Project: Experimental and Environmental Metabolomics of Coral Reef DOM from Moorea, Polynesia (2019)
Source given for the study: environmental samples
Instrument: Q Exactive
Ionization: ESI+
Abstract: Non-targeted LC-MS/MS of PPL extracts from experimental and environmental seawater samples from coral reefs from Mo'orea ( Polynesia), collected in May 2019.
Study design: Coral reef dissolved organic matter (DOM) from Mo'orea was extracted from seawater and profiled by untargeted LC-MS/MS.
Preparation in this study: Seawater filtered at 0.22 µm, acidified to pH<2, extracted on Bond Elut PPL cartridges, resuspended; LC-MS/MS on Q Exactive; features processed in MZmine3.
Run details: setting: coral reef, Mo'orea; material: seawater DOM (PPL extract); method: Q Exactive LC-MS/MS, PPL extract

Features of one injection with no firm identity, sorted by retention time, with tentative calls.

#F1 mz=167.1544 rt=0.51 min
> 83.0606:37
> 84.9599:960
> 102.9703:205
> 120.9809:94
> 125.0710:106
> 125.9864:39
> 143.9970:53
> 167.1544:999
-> Best ion formula, uncertain: C10H19N2+. This spectrum alone may not be enough to confirm it. Some main peaks are unassigned, so the spectrum may be mixed.

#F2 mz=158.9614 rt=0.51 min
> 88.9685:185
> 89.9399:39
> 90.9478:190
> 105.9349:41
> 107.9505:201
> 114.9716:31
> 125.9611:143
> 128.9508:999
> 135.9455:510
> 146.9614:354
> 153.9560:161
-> Likely inorganic or metal-containing ion. Estimated probability 0.80.

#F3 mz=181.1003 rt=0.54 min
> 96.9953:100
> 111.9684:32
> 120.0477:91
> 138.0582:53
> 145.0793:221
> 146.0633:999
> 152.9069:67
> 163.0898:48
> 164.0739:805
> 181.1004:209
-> Likely formula C6H16N2O2S ([M+H]+, ion C6H17N2O2S+). Estimated probability 0.77.
Annotated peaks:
  m/z 181.1004 C6H17N2O2S+ precursor
  m/z 164.0739 C6H14NO2S+
  m/z 163.0898 C6H15N2OS+
  m/z 146.0633 C6H12NOS+
  m/z 145.0793 C6H13N2S+
  m/z 138.0582 C4H12NO2S+
  m/z 120.0477 C4H10NOS+

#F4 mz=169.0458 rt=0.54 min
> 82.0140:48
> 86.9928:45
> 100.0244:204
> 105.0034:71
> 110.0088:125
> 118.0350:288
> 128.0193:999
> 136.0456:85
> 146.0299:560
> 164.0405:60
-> Likely magnesium adduct ion: MgC5H9N2O3+. Estimated probability 0.91.

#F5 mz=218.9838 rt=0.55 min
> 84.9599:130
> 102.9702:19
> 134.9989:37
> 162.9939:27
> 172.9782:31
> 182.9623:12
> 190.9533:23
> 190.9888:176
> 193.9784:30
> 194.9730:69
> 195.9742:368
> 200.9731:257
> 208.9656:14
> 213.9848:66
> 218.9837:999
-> Likely inorganic or metal-containing ion. Estimated probability 0.80.

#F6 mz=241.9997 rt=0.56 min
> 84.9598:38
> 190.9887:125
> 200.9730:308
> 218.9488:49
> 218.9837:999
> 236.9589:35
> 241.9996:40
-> Likely inorganic or metal-containing ion. Estimated probability 0.80.

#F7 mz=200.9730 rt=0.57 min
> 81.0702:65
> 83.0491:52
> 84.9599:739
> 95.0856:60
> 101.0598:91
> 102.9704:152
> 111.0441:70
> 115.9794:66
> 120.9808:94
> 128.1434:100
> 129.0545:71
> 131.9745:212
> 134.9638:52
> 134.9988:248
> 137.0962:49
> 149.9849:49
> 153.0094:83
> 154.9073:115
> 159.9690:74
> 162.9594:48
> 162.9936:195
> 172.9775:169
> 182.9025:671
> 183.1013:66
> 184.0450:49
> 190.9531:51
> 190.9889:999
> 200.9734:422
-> Likely calcium adduct ion: CaC8H3NO3+. Estimated probability 0.52.

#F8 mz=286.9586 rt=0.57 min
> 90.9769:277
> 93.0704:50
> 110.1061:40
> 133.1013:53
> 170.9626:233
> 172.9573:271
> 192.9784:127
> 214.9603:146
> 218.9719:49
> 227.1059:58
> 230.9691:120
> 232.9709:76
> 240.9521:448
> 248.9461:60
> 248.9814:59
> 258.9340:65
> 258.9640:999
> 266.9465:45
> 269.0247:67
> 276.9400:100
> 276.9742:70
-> Likely inorganic or metal-containing ion. Estimated probability 0.80.

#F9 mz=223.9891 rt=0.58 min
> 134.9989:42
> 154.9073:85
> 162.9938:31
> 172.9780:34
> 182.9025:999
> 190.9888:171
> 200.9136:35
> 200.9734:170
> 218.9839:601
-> Likely inorganic or metal-containing ion. Estimated probability 0.80.

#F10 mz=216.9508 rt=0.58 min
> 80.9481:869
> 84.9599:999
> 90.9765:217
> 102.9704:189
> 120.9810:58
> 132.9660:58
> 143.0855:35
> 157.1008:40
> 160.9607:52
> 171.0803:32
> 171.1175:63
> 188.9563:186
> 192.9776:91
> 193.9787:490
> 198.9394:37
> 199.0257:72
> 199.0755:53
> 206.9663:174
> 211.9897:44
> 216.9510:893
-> Likely inorganic or metal-containing ion. Estimated probability 0.80.

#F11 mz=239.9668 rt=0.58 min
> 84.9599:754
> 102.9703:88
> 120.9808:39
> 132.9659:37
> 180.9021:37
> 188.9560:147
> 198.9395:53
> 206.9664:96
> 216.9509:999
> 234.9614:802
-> Likely inorganic or metal-containing ion. Estimated probability 0.80.

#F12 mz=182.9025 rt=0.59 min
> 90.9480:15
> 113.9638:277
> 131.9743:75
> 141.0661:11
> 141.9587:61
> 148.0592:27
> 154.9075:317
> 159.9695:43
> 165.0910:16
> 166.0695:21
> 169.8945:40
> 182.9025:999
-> Likely inorganic or metal-containing ion. Estimated probability 0.80.

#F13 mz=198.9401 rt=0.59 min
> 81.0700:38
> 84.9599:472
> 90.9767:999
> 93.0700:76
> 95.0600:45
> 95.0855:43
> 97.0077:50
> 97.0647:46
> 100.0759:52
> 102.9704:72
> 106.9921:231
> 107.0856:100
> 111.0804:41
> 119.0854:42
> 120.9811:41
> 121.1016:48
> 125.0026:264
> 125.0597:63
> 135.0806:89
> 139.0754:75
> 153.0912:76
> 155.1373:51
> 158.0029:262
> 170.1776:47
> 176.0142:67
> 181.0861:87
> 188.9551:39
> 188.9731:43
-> Likely inorganic or metal-containing ion. This scan alone may not settle the call. Estimated probability 0.78.

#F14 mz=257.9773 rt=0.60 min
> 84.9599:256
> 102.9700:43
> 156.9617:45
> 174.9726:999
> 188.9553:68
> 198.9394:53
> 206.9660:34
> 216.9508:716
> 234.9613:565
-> Likely inorganic or metal-containing ion. Estimated probability 0.80.

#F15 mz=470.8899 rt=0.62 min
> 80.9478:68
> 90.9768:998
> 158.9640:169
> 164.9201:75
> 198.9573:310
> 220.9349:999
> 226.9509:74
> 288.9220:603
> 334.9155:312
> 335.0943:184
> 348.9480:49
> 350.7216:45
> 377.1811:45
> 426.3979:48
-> Likely inorganic or metal-containing ion. Estimated probability 0.80.

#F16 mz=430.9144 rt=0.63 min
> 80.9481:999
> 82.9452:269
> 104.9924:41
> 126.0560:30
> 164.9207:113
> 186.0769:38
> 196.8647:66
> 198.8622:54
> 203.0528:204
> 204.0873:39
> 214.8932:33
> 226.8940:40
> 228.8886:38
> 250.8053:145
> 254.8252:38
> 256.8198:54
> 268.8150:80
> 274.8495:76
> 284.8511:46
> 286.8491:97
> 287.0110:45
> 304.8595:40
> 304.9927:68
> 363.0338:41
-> Likely inorganic or metal-containing ion. Estimated probability 0.80.

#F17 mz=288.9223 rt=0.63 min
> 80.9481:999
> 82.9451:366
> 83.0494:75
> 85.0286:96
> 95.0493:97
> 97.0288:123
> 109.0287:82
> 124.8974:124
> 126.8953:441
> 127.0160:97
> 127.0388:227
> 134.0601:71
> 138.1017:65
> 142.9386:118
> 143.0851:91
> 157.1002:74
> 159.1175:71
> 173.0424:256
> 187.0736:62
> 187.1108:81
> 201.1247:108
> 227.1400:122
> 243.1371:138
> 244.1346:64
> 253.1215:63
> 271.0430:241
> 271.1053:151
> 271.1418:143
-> Likely inorganic or metal-containing ion. This scan alone may not settle the call. Estimated probability 0.78.

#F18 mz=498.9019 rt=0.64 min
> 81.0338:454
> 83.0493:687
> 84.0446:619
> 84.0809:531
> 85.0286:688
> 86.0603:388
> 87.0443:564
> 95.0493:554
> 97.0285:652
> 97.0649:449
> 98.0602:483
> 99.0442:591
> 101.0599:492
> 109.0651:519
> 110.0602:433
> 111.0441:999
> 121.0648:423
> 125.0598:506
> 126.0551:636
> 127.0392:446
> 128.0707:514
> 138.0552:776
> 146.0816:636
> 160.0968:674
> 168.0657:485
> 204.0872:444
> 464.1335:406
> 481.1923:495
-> Likely inorganic or metal-containing ion. This scan alone may not settle the call. Estimated probability 0.70.

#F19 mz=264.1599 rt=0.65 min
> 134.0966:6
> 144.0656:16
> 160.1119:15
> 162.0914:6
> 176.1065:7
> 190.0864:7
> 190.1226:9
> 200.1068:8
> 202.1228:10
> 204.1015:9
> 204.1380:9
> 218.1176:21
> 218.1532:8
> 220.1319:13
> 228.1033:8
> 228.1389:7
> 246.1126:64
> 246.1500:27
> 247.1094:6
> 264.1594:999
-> Ion formula C15H22NO3+; adduct and structure open. Estimated probability 0.95.
Annotated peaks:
  m/z 264.1594 C15H22NO3+ precursor
  m/z 246.1500 C15H20NO2+
  m/z 228.1389 C15H18NO+
  m/z 218.1176 C13H16NO2+
  m/z 204.1380 C13H18NO+
  m/z 204.1015 C12H14NO2+
  m/z 202.1228 C13H16NO+
  m/z 200.1068 C13H14NO+
  m/z 190.1226 C12H16NO+
  m/z 190.0864 C11H12NO2+
  m/z 176.1065 C11H14NO+
  m/z 162.0914 C10H12NO+
  m/z 160.1119 C11H14N+
  m/z 144.0656 C6H10NO3+
  m/z 134.0966 C9H12N+
